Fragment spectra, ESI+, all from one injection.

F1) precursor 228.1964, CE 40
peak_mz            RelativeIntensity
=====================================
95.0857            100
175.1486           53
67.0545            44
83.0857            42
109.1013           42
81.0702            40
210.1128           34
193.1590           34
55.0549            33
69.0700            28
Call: Ion C13H26NO2+, likely [M+H]+ of C13H25NO2; structure open. (p = 0.81). Retention time: 9.9 min.
Annotated peaks: 55.0549 = C4H7+; 67.0545 = C5H7+; 69.0700 = C5H9+; 81.0702 = C6H9+; 83.0857 = C6H11+; 95.0857 = C7H11+; 109.1013 = C8H13+; 175.1486 = C13H19+ (2 H2O + NH3 lost); 193.1590 = C13H21O+ (H2O + NH3 lost)

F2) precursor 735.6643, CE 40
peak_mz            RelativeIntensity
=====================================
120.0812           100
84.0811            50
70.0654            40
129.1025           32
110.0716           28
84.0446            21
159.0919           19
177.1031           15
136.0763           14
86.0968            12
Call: Formula candidates: C46H83N6O+ (97% of fragment height). By mass alone: 159.0919 C10H11N2+, 136.0763 C8H10NO+, 129.1025 C6H13N2O+, 120.0812 C8H10N+, 110.0716 C5H8N3+, 86.0968 C5H12N+, 84.0811 C5H10N+, 84.0446 C4H6NO+, 70.0654 C4H8N+. Possible markers: 159.0919 (tryptophan immonium), 120.0812 (phenylalanine immonium), 110.0716 (histidine immonium). The spectrum may be mixed. Retention time: 9.9 min.

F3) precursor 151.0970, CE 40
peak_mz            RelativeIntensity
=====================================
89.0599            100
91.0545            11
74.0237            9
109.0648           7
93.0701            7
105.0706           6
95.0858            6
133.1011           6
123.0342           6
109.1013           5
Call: Likely Triethylene glycol, OCCOCCOCCO (C6H14O4, [M+H]+). Likely class: Organooxygen compounds. This scan alone may not settle the call. (p = 0.73). Retention time: 9.9 min.
Annotated peaks: 89.0599 = C4H9O2+ (C2H6O2 lost)
Possible structures for C6H14O4 [M+H]+ (probability): Triethylene glycol, OCCOCCOCCO (0.73); not listed (0.27)

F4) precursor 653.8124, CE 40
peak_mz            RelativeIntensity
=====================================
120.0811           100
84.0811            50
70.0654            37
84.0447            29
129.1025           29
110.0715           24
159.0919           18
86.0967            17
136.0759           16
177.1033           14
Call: By mass alone: 159.0919 C10H11N2+, 136.0759 C8H10NO+, 129.1025 C6H13N2O+, 120.0811 C8H10N+, 110.0715 C5H8N3+, 86.0967 C5H12N+, 84.0811 C5H10N+, 84.0447 C4H6NO+, 70.0654 C4H8N+. Possible markers: 159.0919 (tryptophan immonium), 136.0759 (tyrosine immonium), 120.0811 (phenylalanine immonium). The spectrum may be mixed. Retention time: 9.9 min.

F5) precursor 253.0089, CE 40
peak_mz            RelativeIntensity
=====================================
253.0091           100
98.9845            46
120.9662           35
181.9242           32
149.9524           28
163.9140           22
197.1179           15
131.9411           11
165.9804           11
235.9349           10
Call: Ion formula probably C5H11NaO8P+. Retention time: 9.9 min.

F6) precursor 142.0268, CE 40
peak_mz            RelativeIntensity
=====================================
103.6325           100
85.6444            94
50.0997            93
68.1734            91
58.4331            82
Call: Ion formula probably C4H9KNO2+. Another ion of the same compound would help confirm this. Some main peaks are unassigned, so the spectrum may be mixed. The spectrum may be mixed. Retention time: 9.9 min.

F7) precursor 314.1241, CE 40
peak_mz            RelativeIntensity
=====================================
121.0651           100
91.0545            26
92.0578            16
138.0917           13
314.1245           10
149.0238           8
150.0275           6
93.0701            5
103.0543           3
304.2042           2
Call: Tentatively Tyramine glucuronide, NCCc1ccc(OC2OC(C(=O)O)C(O)C(O)C2O)cc1 or a related isomer (C14H19NO7, [M+H]+). Likely class: Organooxygen compounds. (p = 0.60) The spectrum may be mixed. Retention time: 10.0 min.
Annotated peaks: 91.0545 = C7H7+; 93.0701 = C7H9+; 121.0651 = C8H9O+; 138.0917 = C8H12NO+; 149.0238 = C8H5O3+; 314.1245 = C14H20NO7+ (precursor)
Possible structures for C14H19NO7 [M+H]+ (probability): Tyramine glucuronide, NCCc1ccc(OC2OC(C(=O)O)C(O)C(O)C2O)cc1 (0.15); not listed (0.85)

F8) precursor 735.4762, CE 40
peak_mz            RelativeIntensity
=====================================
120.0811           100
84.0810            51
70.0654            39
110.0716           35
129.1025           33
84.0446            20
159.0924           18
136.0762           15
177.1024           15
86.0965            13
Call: By mass alone: 159.0924 C10H11N2+, 136.0762 C8H10NO+, 129.1025 C6H13N2O+, 120.0811 C8H10N+, 110.0716 C5H8N3+, 86.0965 C5H12N+, 84.0810 C5H10N+, 84.0446 C4H6NO+, 70.0654 C4H8N+. Possible markers: 159.0924 (tryptophan immonium), 136.0762 (tyrosine immonium), 120.0811 (phenylalanine immonium). The spectrum may be mixed. Retention time: 10.0 min.

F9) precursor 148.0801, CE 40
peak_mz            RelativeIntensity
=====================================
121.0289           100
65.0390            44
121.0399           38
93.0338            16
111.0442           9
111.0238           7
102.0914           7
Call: Composition C5H11N2O3+; not identified further. What was isolated is the M+1 isotope of that ion. The spectrum may be mixed. Retention time: 10.0 min.

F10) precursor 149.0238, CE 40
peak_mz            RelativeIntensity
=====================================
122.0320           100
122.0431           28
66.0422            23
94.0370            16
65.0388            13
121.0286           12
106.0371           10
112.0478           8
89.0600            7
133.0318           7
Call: Ion formula probably C8H5O3+. Some main peaks are unassigned, so the spectrum may be mixed. Retention time: 10.0 min.

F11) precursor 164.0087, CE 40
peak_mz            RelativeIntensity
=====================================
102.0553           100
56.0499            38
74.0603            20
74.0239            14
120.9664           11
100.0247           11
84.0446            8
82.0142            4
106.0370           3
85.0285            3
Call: Not annotated. The spectrum may be mixed. Retention time: 10.0 min.

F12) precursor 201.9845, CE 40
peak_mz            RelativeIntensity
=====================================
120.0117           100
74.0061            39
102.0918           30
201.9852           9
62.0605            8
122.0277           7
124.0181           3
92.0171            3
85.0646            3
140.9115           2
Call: Likely Cysteine-S-sulfate, NC(CSS(=O)(=O)O)C(=O)O (C3H7NO5S2, [M+H]+). Likely class: Carboxylic acids and derivatives. (p = 0.78) The spectrum may be mixed. Retention time: 10.0 min.
Annotated peaks: 62.0605 = C2H8NO+; 74.0061 = C2H4NS+; 120.0117 = C3H6NO2S+ (H2O3S lost); 122.0277 = C3H8NO2S+ (SO3 lost); 201.9852 = C3H8NO5S2+ (precursor)
Possible structures for C3H7NO5S2 [M+H]+ (probability): Cysteine-S-sulfate, NC(CSS(=O)(=O)O)C(=O)O (0.78); not listed (0.22)

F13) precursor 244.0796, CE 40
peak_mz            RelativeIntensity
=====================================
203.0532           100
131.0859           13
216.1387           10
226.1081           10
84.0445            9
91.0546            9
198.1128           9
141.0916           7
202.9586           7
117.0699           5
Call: Formula candidates: C14H14NOS+ (58% of fragment height). If C14H14NOS+: main product ions: 203.0532 C12H11OS+, 131.0859 C10H11+, 117.0699 C9H9+, 91.0546 C7H7+, 84.0445 C4H6NO+. Retention time: 10.1 min.

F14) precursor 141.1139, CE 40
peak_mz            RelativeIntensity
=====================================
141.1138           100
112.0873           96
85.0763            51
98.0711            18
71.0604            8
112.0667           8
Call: Likely Methenamine, C1N2CN3CN1CN(C2)C3 or a close isomer (C6H12N4, [M+H]+). Likely class: Diazinanes. (p = 0.89). Retention time: 10.1 min.
Annotated peaks: 71.0604 = C3H7N2+ (C3H6N2 lost); 85.0763 = C4H9N2+ (C2H4N2 lost); 98.0711 = C4H8N3+ (C2H5N lost); 112.0873 = C5H10N3+ (CH3N lost); 141.1138 = C6H13N4+ (precursor)
Possible structures for C6H12N4 [M+H]+ (probability): Methenamine, C1N2CN3CN1CN(C2)C3 (0.45); not listed (0.55)

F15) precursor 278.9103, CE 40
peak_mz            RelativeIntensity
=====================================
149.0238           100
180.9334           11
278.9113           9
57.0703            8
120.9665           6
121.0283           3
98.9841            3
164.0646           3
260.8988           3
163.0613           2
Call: By mass alone: 57.0703 C4H9+. The spectrum may be mixed. Retention time: 10.1 min.

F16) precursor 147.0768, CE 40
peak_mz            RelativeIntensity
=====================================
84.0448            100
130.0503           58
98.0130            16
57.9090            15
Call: Ion C5H11N2O3+, likely [M+H]+ of C5H10N2O3; structure open. Likely class: Carboxylic acids and derivatives. (p = 0.78). Retention time: 10.1 min.
Annotated peaks: 84.0448 = C4H6NO+ (CH5NO2 lost); 130.0503 = C5H8NO3+ (NH3 lost)
Possible structures for C5H10N2O3 [M+H]+ (probability): Glutamine, NC(=O)CCC(N)C(=O)O (0.36); not listed (0.64)

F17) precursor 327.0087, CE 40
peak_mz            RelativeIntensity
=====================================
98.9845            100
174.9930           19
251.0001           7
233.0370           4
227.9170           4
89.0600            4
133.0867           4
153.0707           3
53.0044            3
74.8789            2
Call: Ion formula probably C9H19Cl3O4P+. Likely class: Organic phosphoric acids and derivatives. (p = 0.88). Retention time: 10.1 min.
Possible structures for C9H18Cl3O4P [M+H]+ (probability): Tris(1-chloro-2-propyl)phosphate, CC(CCl)OP(=O)(OC(C)CCl)OC(C)CCl (0.30); Tris(2-chloropropyl) phosphate, CC(Cl)COP(=O)(OCC(C)Cl)OCC(C)Cl (0.04); not listed (0.66)

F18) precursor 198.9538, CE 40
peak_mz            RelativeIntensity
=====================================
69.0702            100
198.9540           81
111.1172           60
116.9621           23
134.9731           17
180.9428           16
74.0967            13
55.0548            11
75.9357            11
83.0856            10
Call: Composition CH6NaO6P2+; not identified further. Some main peaks are unassigned, so the spectrum may be mixed. The spectrum may be mixed. Retention time: 10.1 min.

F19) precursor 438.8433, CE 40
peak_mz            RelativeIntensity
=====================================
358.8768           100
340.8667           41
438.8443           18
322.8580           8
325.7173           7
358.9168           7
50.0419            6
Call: Reads as inorganic or metal-containing ion. (p = 0.80). Retention time: 10.2 min.

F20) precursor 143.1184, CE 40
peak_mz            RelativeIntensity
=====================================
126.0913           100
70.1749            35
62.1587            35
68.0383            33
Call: Composition C7H15N2O+; not identified further. This scan alone may not settle the call. The spectrum may be mixed. Retention time: 10.2 min.

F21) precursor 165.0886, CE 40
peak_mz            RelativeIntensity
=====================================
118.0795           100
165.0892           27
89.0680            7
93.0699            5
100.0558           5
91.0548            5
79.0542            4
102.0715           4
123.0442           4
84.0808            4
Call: Ion formula probably C8H14NaO2+. Another ion of the same compound would help confirm this. Some main peaks are unassigned, so the spectrum may be mixed. Retention time: 10.3 min.

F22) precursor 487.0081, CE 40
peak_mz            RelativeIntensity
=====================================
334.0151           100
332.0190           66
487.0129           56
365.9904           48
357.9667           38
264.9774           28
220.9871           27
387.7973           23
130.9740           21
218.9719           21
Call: Reads as inorganic or metal-containing ion. (p = 0.65). Retention time: 10.3 min.

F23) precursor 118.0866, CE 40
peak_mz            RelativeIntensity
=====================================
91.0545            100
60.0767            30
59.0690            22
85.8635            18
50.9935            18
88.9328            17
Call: Ion formula probably C5H12NO2+. Some main peaks are unassigned, so the spectrum may be mixed. Retention time: 10.3 min.

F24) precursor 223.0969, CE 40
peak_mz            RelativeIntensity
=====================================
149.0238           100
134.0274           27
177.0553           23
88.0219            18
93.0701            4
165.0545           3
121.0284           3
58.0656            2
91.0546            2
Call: Likely Diethyl phthalate, CCOC(=O)c1ccccc1C(=O)OCC (C12H14O4, [M+H]+). Likely class: Benzene and substituted derivatives. (p = 0.78). Retention time: 10.3 min.
Annotated peaks: 93.0701 = C7H9+; 149.0238 = C8H5O3+ (C4H10O lost); 177.0553 = C10H9O3+ (C2H6O lost)
Possible structures for C12H14O4 [M+H]+ (probability): Diethyl phthalate, CCOC(=O)c1ccccc1C(=O)OCC (0.78); not listed (0.22)

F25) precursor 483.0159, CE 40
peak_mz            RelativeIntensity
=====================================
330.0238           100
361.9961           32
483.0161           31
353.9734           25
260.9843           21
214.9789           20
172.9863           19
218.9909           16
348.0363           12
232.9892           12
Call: Losses from the precursor: C5H7NO3 to 353.9734. Retention time: 10.3 min.

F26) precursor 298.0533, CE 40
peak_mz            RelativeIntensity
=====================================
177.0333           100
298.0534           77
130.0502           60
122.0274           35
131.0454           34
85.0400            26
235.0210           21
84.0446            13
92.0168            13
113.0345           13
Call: Likely Cystinylglycine, NC(CSSCC(N)C(=O)NCC(=O)O)C(=O)O or a close isomer (C8H15N3O5S2, [M+H]+). Likely class: Carboxylic acids and derivatives. (p = 0.82). Retention time: 10.3 min.
Annotated peaks: 84.0446 = C4H6NO+; 85.0400 = C3H5N2O+; 92.0168 = C2H6NOS+; 113.0345 = C4H5N2O2+; 122.0274 = C3H8NO2S+; 130.0502 = C5H8NO3+; 131.0454 = C4H7N2O3+; 177.0333 = C5H9N2O3S+; 235.0210 = C7H11N2O3S2+ (CH5NO2 lost); 298.0534 = C8H16N3O5S2+ (precursor)
Possible structures for C8H15N3O5S2 [M+H]+ (probability): Cystinylglycine, NC(CSSCC(N)C(=O)NCC(=O)O)C(=O)O (0.41); NCC(=O)NC(CSSCC(N)C(=O)O)C(=O)O (0.04); not listed (0.55)

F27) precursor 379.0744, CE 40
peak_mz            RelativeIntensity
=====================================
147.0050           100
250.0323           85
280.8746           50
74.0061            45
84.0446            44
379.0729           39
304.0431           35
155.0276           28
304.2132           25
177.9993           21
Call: Losses from the precursor: C2H5NO2 to 304.0431, C5H7NO3 to 250.0323. By mass alone: 84.0446 C4H6NO+. Possible markers: 84.0446 (glutamate or glutamine fragment). Retention time: 10.4 min.

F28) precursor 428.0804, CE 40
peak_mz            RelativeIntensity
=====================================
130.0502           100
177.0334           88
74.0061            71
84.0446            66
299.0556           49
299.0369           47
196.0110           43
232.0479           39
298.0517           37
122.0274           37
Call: Losses from the precursor: C5H7NO3 to 299.0369. By mass alone: 130.0502 C5H8NO3+, 84.0446 C4H6NO+. Possible markers: 84.0446 (glutamate or glutamine fragment). The spectrum may be mixed. Retention time: 10.4 min.

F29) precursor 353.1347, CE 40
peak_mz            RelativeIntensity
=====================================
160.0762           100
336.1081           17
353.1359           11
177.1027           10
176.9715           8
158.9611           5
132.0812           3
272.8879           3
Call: Tentatively Serotonin glucuronide, NCCc1c[nH]c2ccc(OC3OC(C(=O)O)C(O)C(O)C3O)cc12 or a related isomer (C16H20N2O7, [M+H]+). (p = 0.64). Retention time: 10.4 min.
Annotated peaks: 160.0762 = C10H10NO+; 177.1027 = C10H13N2O+; 336.1081 = C16H18NO7+ (NH3 lost); 353.1359 = C16H21N2O7+ (precursor)
Possible structures for C16H20N2O7 [M+H]+ (probability): Serotonin glucuronide, NCCc1c[nH]c2ccc(OC3OC(C(=O)O)C(O)C(O)C3O)cc12 (0.21); not listed (0.79)

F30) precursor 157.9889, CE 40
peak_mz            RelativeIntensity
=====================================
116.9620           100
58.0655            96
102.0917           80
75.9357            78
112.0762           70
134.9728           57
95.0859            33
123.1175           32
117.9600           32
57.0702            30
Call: Unassigned. The spectrum may be mixed. Retention time: 10.4 min.

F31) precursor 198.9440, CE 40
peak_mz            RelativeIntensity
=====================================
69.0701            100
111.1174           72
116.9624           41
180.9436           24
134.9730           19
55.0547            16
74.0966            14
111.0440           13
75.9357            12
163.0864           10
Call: No confident match or formula. The spectrum may be mixed. Retention time: 10.4 min.

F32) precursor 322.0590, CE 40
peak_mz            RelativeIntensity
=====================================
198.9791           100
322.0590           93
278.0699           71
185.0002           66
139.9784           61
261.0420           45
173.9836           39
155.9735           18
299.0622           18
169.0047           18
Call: Losses from the precursor: CO2 to 278.0699. Retention time: 10.5 min.

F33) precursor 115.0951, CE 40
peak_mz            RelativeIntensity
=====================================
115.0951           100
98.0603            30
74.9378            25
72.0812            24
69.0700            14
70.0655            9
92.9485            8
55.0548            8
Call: Ion C6H12NO+, likely [M+H]+ of C6H11NO; structure open. What was isolated is the M+1 isotope of that ion. (p = 0.77) The spectrum may be mixed. Retention time: 10.5 min.

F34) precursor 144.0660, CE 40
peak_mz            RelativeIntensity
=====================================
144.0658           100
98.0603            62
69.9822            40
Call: Composition C6H10NO3+; not identified further. This scan alone may not settle the call. (p = 0.93). Retention time: 10.5 min.
Annotated peaks: 98.0603 = C5H8NO+ (CH2O2 lost); 144.0658 = C6H10NO3+ (precursor)

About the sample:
Instrument: Thermo Q Exactive HF-X Orbitrap
Method: positive ion data-dependent MS/MS
Run type: pooled QC
Run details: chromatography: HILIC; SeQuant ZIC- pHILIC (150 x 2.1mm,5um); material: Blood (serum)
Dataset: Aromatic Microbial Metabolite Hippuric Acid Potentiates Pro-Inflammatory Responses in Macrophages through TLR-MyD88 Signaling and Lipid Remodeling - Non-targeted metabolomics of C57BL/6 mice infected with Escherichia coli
